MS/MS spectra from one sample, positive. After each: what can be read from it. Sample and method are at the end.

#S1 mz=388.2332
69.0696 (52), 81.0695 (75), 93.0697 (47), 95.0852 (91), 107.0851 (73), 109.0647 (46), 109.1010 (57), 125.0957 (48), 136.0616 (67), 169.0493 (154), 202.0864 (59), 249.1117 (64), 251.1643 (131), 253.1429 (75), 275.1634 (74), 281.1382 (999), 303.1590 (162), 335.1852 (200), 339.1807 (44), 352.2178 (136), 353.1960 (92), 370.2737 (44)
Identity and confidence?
C19H34NO7+; most likely C19H30O7 as [M+NH4]+. No structure assigned. Eluted at 8.0 min.

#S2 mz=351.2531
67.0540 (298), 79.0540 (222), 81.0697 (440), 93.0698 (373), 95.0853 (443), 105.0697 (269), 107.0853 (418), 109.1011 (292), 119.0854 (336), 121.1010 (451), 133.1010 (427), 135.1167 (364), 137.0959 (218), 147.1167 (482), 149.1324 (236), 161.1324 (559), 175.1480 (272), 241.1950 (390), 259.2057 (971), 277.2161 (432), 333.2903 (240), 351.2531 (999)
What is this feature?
C21H35O4+; most likely C21H34O4 as [M+H]+. No structure assigned. A better scan would help confirm this. Confidence 0.78. Eluted at 8.1 min.
Peak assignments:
  351.2531: C21H35O4+ precursor
  277.2161: C18H29O2+ loss of C3H6O2
  259.2057: C18H27O+ loss of C3H8O3
  241.1950: C18H25+
  175.1480: C13H19+
  161.1324: C12H17+
  149.1324: C11H17+
  147.1167: C11H15+
  137.0959: C9H13O+
  135.1167: C10H15+
  133.1010: C10H13+
  121.1010: C9H13+
  119.0854: C9H11+
  109.1011: C8H13+
  107.0853: C8H11+
  105.0697: C8H9+
  95.0853: C7H11+
  93.0698: C7H9+
  81.0697: C6H9+
  79.0540: C6H7+
  67.0540: C5H7+

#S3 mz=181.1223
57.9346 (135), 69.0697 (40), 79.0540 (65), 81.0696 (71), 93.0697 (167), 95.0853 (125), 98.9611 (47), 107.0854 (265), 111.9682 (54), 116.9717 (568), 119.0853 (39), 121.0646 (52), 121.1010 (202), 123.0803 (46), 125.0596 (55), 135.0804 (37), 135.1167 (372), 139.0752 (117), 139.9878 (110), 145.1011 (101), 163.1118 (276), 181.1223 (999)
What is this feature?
Likely Dihydroactinidiolide, CC1(C)CCCC2(C)OC(=O)C=C12 (C11H16O2, [M+H]+). Confidence 0.87. Eluted at 8.1 min.
Peak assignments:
  181.1223: C11H17O2+ precursor
  163.1118: C11H15O+ loss of H2O
  145.1011: C11H13+ loss of 2 H2O
  139.0752: C8H11O2+ loss of C3H6
  135.1167: C10H15+ loss of CH2O2
  135.0804: C9H11O+ loss of C2H6O
  125.0596: C7H9O2+ loss of C4H8
  123.0803: C8H11O+ loss of C3H6O
  121.1010: C9H13+ loss of C2H4O2
  121.0646: C8H9O+ loss of C3H8O
  119.0853: C9H11+ loss of C2H6O2
  107.0854: C8H11+ loss of C3H6O2
  95.0853: C7H11+ loss of C4H6O2
  93.0697: C7H9+ loss of C4H8O2
  81.0696: C6H9+
  79.0540: C6H7+
  69.0697: C5H9+
Possible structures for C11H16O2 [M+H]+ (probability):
  Dihydroactinidiolide, CC1(C)CCCC2(C)OC(=O)C=C12: 0.87
  none of these: 0.13

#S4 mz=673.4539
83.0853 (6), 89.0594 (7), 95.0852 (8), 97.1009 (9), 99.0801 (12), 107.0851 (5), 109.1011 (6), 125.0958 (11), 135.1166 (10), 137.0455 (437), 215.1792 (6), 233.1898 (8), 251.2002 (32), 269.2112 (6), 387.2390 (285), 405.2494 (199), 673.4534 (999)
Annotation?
Small ions: 137.0455 C5H5N4O+. Ranked ion formulas (unconfirmed): C37H61N4O7+ (score 0.21, explains 100%). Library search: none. Eluted at 8.2 min.

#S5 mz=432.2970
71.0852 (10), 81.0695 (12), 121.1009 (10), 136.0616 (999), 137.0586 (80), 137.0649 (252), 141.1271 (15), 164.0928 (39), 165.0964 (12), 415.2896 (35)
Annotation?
C23H38N5O3+; most likely C23H37N5O3 as [M+H]+. No structure assigned. Confidence 0.88. Eluted at 8.2 min.
Peak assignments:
  137.0586: C8H9O2+
  136.0616: C5H6N5+
Possible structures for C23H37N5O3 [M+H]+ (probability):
  O=C(O)CCCCCCCCCCCCCCCCC(=O)Nc1ncnc2nc[nH]c12 (in silico): 0.15
  none of these: 0.85

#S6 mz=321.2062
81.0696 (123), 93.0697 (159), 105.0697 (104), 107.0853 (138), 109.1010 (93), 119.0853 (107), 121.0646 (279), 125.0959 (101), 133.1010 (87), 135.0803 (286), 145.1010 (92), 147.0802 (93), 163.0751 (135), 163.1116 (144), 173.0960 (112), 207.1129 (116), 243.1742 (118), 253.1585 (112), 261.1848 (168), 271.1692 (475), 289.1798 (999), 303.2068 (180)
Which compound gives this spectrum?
C19H29O4+; most likely C19H28O4 as [M+H]+. No structure assigned. Confidence 0.79. Eluted at 8.3 min.
Peak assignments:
  289.1798: C18H25O3+ loss of CH4O
  271.1692: C18H23O2+ loss of CH6O2
  261.1848: C17H25O2+ loss of C2H4O2
  253.1585: C18H21O+ loss of CH8O3
  243.1742: C17H23O+ loss of C2H6O3
  173.0960: C12H13O+
  163.1116: C11H15O+
  163.0751: C10H11O2+
  147.0802: C10H11O+
  145.1010: C11H13+
  135.0803: C9H11O+
  133.1010: C10H13+
  125.0959: C8H13O+
  121.0646: C8H9O+
  119.0853: C9H11+
  109.1010: C8H13+
  107.0853: C8H11+
  105.0697: C8H9+
  93.0697: C7H9+
  81.0696: C6H9+
Possible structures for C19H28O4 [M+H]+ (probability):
  CCC1=C(C=CC(=O)CCCCCCCC(=O)OC)CCC1=O: 0.17
  none of these: 0.83

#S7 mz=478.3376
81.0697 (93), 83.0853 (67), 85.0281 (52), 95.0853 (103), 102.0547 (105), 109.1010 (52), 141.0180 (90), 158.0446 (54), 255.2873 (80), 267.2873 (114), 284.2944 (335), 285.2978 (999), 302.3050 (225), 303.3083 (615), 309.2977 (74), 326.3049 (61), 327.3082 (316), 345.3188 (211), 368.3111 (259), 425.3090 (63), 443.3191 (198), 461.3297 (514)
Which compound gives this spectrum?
Composition C24H48NO8+; not identified further. A better scan would help confirm this. Eluted at 8.4 min.

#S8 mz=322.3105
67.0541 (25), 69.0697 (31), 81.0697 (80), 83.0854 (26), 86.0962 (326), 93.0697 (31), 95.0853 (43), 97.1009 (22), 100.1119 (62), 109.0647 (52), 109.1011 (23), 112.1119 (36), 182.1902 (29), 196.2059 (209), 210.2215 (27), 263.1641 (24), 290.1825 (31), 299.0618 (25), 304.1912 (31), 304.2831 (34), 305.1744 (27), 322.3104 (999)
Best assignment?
Tentative composition C21H40NO+. Confidence 0.79. Eluted at 8.4 min.
Peak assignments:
  322.3104: C21H40NO+ precursor
  210.2215: C14H28N+
  196.2059: C13H26N+
  182.1902: C12H24N+
  112.1119: C7H14N+
  109.1011: C8H13+
  109.0647: C7H9O+
  100.1119: C6H14N+
  97.1009: C7H13+
  95.0853: C7H11+
  93.0697: C7H9+
  86.0962: C5H12N+
  83.0854: C6H11+
  81.0697: C6H9+
  69.0697: C5H9+
  67.0541: C5H7+

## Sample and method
Mass spectrometer: Orbitrap Fusion Lumos
Sample metadata: material: algal extract; method: positive mode, MS2, Orbitrap Fusion Lumos
Dataset: DOM LCMS-Interlab Study 2021 Lab5, version 2
Accession: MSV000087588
